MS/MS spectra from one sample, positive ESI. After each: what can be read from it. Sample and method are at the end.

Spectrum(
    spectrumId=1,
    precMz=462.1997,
    peaks={296.1365: (999, "C15H19N3NaO2+"), 462.2011: (380, "C24H29N3NaO5+ precursor"), 297.1422: 172}
)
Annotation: Tentative composition C24H29N3NaO5+. A better scan would help confirm this. Eluted at 5.2 min.

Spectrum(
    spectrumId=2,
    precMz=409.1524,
    peaks={238.0623: (999, "C12H13ClNO2+"), 294.0871: 629, 377.1263: (441, "C19H22ClN2O4+"), 208.0596: (324, "C10H10NO4+"), 240.0594: 253, 379.1241: 239, 351.1657: 223, 253.1961: 210, 206.0361: (193, "C11H9ClNO+"), 197.1291: 168, 239.0655: 168, 271.2076: 162, 165.0053: (136, "C4H6ClN2O3+"), 142.9376: 114}
)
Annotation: Tentatively amlodipine, CCOC(=O)C1=C(COCCN)NC(C)=C(C(=O)OC)C1c1ccccc1Cl (C20H25ClN2O5, [M+H]+). Eluted at 5.0 min.
Possible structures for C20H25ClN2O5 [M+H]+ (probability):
  amlodipine, CCOC(=O)C1=C(COCCN)NC(C)=C(C(=O)OC)C1c1ccccc1Cl 0.76
  something else 0.24

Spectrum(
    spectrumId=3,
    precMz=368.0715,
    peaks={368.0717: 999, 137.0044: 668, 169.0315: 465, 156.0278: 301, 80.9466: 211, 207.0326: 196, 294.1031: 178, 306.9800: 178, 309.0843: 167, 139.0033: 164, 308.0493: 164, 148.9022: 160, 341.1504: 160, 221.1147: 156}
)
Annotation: Neutral losses: C2H4O2 to 308.0493. Formula: undetermined. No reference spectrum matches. Eluted at 4.8 min.

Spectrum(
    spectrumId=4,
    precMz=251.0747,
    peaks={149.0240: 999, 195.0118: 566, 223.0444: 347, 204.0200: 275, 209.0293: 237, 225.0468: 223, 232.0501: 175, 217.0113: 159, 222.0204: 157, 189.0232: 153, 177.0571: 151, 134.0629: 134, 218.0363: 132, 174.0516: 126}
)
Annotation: Neutral losses: C4H8 to 195.0118. Formula: undetermined. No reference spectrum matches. Eluted at 5.9 min.

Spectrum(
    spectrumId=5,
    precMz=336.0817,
    peaks={336.0824: (999, "C17H19ClNO2S+ precursor"), 226.0643: 848, 125.0151: (446, "C7H6Cl+"), 198.0668: (374, "C10H13ClNO+"), 197.0359: (216, "C10H10ClO2+"), 141.0098: (202, "C7H6ClO+"), 152.0247: 191, 154.0409: (160, "C8H9ClN+"), 169.0402: (133, "C9H10ClO+"), 200.0677: 129, 127.0117: 125, 169.0037: (104, "C8H6ClO2+"), 228.0572: (98, "C14H11ClN+"), 83.0865: 65}
)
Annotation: Ion C17H19ClNO2S+, likely [M+H]+ of C17H18ClNO2S; structure open. Eluted at 6.6 min.
Possible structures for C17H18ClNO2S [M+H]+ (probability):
  ethyl clopidogrel, CCOC(=O)C(c1ccccc1Cl)N1CCc2sccc2C1 0.39
  CCOC(=O)C(c1ccccc1Cl)N1CCc2ccsc2C1 0.22
  something else 0.39

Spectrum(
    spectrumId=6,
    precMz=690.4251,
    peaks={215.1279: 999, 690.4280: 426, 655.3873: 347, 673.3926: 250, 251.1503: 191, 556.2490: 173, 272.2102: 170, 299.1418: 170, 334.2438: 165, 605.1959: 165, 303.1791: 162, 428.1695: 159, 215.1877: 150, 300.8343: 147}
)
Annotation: Neutral losses: H2O + NH3 to 655.3873. Formula: undetermined. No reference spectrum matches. Eluted at 5.0 min.

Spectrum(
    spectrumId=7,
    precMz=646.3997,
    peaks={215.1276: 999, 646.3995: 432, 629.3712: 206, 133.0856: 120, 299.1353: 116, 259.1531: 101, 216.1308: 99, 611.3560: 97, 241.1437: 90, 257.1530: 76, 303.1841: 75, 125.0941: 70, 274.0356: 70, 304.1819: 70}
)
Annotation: Neutral losses: NH3 to 629.3712. By mass alone: 133.0856 C6H13O3+. Formula: undetermined. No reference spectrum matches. Eluted at 4.9 min.

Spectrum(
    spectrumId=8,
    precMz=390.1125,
    peaks={242.0500: (999, "C13H10N2OS+•"), 149.0706: (794, "C8H9N2O+"), 224.0381: (218, "C10H10NO3S+"), 195.0896: (190, "C10H13NO3+•"), 134.0523: 160, 244.0428: (151, "C13H10NO2S+"), 168.0683: 132, 196.0676: 125, 135.0671: (123, "C8H9NO+•"), 179.0240: 108, 245.0542: (106, "C12H9N2O4+"), 363.0815: 104, 225.0424: 95, 233.1850: 91}
)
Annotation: Tentatively COC(=O)c1cnc(CS(=O)c2nc3ccc(OC)cc3[nH]2)c(C)c1OC (C18H19N3O5S, [M+H]+). Eluted at 4.4 min.
Possible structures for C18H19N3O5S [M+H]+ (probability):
  COC(=O)c1cnc(CS(=O)c2nc3ccc(OC)cc3[nH]2)c(C)c1OC 0.53
  something else 0.47

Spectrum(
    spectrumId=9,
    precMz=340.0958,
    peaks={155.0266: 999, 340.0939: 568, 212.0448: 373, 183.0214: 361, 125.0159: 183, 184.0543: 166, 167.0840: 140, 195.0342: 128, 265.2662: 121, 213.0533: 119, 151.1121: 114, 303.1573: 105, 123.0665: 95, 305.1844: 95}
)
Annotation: Formula candidates: C14H18N3O5S+, score 0.55. If right, neutral C14H17N3O5S, [M+H]+. Under C14H18N3O5S+: fragments: 212.0448 C11H6N3O2+, 184.0543 C7H10N3OS+, 183.0214 C7H7N2O2S+, 155.0266 C6H7N2OS+, 151.1121 C10H15O+, 125.0159 C5H5N2S+. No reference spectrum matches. Eluted at 4.8 min.

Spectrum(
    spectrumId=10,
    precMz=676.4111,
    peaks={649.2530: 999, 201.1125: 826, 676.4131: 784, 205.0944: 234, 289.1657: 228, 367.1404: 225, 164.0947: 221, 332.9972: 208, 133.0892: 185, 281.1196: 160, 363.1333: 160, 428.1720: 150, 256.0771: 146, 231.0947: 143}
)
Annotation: Tentative composition C30H62NO15+. Another ion of the same compound would help confirm this. Eluted at 4.6 min.

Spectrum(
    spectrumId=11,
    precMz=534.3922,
    peaks={184.0737: (999, "C5H15NO4P+"), 534.3932: (654, "C28H57NO6P+ precursor"), 104.1062: (432, "C5H14NO+"), 532.3810: 192, 524.3736: 158, 124.9989: (85, "C2H6O4P+"), 487.2707: 80, 341.3044: (63, "C21H41O3+"), 403.3036: 54, 525.3811: 50, 86.0970: (44, "C5H12N+"), 146.9854: 42, 240.0984: 39, 515.3508: 36}
)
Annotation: A weak lead: LPC O-20:2, C28H56NO6P, [M+H]+. Eluted at 8.5 min.

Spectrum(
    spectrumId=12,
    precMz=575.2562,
    peaks={250.1008: 999, 251.1043: 672, 440.2239: 663, 292.1469: (643, "C17H21FO3+•"), 441.2266: (610, "C26H33O6+"), 276.1145: 600, 262.1021: (476, "C18H13FN+"), 380.1576: 380, 382.1747: 360, 466.1963: 317, 467.2108: (312, "C30H28FN2O2+"), 362.1553: (259, "C23H21FNO2+"), 185.0435: (211, "C8H9O5+"), 362.9231: 211}
)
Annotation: Tentative composition C33H36FN2O6+. Eluted at 6.7 min.
Possible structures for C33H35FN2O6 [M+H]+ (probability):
  ortho-Hydroxyatorvastatin, CC(C)c1c(C(=O)Nc2ccccc2O)c(-c2ccccc2)c(-c2ccc(F)cc2)n1CCC(O)CC(O)CC(=O)O 0.30
  para-Hydroxyatorvastatin, CC(C)c1c(C(=O)Nc2ccc(O)cc2)c(-c2ccccc2)c(-c2ccc(F)cc2)n1CCC(O)CC(O)CC(=O)O 0.06
  something else 0.64

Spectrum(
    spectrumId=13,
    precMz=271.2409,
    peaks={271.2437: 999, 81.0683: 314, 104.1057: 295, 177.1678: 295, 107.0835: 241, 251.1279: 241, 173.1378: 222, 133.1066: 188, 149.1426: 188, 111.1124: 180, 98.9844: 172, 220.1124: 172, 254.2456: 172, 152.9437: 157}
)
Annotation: Formula: undetermined. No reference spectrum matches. Eluted at 6.4 min.

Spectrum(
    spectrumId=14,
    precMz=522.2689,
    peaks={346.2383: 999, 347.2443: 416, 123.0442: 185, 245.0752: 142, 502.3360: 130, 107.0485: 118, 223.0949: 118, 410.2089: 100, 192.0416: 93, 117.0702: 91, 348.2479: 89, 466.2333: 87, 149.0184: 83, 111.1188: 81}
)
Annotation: By mass alone: 123.0442 C7H7O2+, 107.0485 C7H7O+. Formula: undetermined. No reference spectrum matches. Eluted at 5.9 min.

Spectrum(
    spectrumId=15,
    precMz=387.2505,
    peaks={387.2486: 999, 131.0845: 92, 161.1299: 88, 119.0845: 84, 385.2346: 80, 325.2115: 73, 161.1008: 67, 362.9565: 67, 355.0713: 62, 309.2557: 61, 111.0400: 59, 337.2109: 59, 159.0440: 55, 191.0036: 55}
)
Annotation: Tentative composition C22H36NaO4+. Eluted at 8.2 min.

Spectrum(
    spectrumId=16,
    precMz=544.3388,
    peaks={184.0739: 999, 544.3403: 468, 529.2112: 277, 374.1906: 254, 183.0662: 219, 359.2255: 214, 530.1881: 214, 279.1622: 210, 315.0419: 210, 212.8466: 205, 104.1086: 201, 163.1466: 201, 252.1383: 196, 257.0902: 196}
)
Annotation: Ion formula C28H51NO7P+; adduct and structure open. A better scan would help confirm this. Eluted at 6.6 min.

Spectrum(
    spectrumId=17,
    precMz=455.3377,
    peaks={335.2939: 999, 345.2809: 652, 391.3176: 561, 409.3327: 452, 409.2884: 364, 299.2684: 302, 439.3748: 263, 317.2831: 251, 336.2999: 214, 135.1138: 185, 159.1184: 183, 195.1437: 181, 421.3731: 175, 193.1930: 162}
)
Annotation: Neutral losses: CH2O2 to 409.3327. Formula: undetermined. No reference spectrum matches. Eluted at 9.3 min.

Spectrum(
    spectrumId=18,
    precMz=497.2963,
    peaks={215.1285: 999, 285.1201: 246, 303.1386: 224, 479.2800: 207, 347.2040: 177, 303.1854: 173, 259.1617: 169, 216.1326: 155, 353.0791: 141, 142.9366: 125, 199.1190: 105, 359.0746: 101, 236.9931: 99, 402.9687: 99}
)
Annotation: Formula: undetermined. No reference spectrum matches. Eluted at 4.7 min.

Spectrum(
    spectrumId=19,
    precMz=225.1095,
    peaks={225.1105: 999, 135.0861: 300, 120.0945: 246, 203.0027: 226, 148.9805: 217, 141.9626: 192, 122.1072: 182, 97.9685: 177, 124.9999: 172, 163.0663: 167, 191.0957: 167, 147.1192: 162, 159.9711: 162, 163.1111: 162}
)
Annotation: By mass alone: 163.1111 C11H15O+. Formula: undetermined. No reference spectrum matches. Eluted at 4.7 min.

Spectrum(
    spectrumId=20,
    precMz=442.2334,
    peaks={442.2335: (999, "C24H32N3O5+ precursor"), 424.2249: 584, 318.1815: (534, "C17H24N3O3+"), 293.1478: 252, 224.1277: (155, "C12H18NO3+"), 425.2234: 127, 440.2122: 109, 265.1544: (92, "C14H21N2O3+"), 156.0896: 85, 141.1019: (67, "C7H13N2O+"), 319.1895: (64, "C19H27O4+"), 163.0741: (63, "C10H11O2+"), 252.1254: (60, "C16H16N2O+•"), 155.0815: (56, "C7H11N2O2+")}
)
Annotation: Ion C24H32N3O5+, likely [M+H]+ of C24H31N3O5; structure open. Eluted at 4.9 min.

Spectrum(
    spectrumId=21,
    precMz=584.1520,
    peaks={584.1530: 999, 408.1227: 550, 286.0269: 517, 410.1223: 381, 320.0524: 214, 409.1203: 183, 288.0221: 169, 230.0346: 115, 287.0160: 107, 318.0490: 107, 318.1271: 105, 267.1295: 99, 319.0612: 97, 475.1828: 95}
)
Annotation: Ion formula C26H31ClNO12+; adduct and structure open. A better scan would help confirm this. Eluted at 5.0 min.

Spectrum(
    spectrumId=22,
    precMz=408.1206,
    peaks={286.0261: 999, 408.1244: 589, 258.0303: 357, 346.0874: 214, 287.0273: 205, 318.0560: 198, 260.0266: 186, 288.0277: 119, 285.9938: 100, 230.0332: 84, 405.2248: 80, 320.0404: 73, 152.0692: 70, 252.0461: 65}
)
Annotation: Formula candidates: C16H21F3N3O4S+, score 0.92. If right, neutral C16H20F3N3O4S, [M+H]+. Under C16H21F3N3O4S+: peaks explained: 260.0266 C9H5F3N3O3+, 258.0303 C10H7F3N3S+, 252.0461 C12H8F2NO3+. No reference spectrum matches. Eluted at 5.7 min.

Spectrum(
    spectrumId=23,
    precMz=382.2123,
    peaks={382.2101: (999, "C22H28N3O3+ precursor"), 216.1499: (497, "C13H18N3+"), 175.1227: (485, "C11H15N2+"), 251.1404: (156, "C16H17N3+•"), 323.1003: 125, 262.1328: (108, "C17H16N3+"), 163.0732: (92, "C8H9N3O+•"), 160.1150: 80, 296.9588: 75, 163.1092: (70, "C9H13N3+•"), 217.1624: 70, 265.1416: (70, "C13H19N3O3+•"), 318.9254: 69, 322.2132: 67}
)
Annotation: Tentative composition C22H28N3O3+. Eluted at 4.4 min.

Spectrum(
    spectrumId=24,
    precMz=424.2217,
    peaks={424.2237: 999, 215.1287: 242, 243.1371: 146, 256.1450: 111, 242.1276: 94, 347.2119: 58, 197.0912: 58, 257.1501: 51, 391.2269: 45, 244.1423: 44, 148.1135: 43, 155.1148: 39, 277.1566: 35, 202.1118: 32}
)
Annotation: Ion formula C24H30N3O4+; adduct and structure open. A better scan would help confirm this. Eluted at 4.5 min.

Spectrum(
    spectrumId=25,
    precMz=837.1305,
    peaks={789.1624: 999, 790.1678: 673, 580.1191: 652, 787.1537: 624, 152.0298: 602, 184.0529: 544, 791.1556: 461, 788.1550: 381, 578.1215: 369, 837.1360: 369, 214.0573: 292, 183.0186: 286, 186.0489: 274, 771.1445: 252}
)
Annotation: Formula: undetermined. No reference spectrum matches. Eluted at 5.1 min.

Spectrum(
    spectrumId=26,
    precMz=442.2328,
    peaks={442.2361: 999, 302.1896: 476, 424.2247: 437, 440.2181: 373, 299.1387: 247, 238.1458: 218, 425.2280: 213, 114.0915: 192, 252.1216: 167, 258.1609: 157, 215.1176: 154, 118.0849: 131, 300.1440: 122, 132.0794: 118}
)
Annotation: By mass alone: 114.0915 C6H12NO+. Formula: undetermined. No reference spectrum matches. Eluted at 4.5 min.

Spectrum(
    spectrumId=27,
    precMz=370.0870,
    peaks={370.0878: (999, "C17H21ClNO4S+ precursor"), 155.0252: (916, "C8H8ClO+"), 183.0218: 261, 157.0223: 184, 212.0480: 109, 322.0830: (107, "C16H17ClNO4+"), 184.0514: (99, "C9H11ClNO+"), 156.0294: 88, 310.0661: (72, "C15H17ClNO2S+"), 323.0889: 70, 140.0740: 66, 214.0435: 59, 139.0621: 58, 324.0906: 58}
)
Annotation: Ion C17H21ClNO4S+, likely [M+H]+ of C17H20ClNO4S; structure open. Eluted at 5.5 min.
Possible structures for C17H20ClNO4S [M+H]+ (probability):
  COC(=O)C(c1ccccc1Cl)N1CCC(SC)C(=CC(=O)O)C1 (in silico) 0.17
  something else 0.83

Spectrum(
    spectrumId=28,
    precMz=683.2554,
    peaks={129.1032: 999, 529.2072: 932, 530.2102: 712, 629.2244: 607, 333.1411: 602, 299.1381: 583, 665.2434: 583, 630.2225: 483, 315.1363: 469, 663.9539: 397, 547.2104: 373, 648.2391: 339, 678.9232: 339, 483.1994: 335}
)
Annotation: Neutral losses: H2O to 665.2434. Formula: undetermined. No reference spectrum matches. Eluted at 5.7 min.

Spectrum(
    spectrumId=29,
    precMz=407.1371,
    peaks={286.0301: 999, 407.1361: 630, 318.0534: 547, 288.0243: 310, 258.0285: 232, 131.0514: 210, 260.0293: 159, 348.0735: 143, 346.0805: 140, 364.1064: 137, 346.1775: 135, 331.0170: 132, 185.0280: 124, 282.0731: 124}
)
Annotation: Tentative composition C20H24ClN2O5+. Much of the strong signal is not assigned to this ion. Eluted at 4.6 min.

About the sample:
Sample origin: Homo sapiens
Acquired on: maXis 4G
Preparation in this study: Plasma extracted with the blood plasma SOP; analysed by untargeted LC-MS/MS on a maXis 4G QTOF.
Clinical group: healthy
Material: blood plasma
Title: Nobel twin study blood plasma
Tags: blood, serum, twins, NAFLD, Cirrhosis
Repository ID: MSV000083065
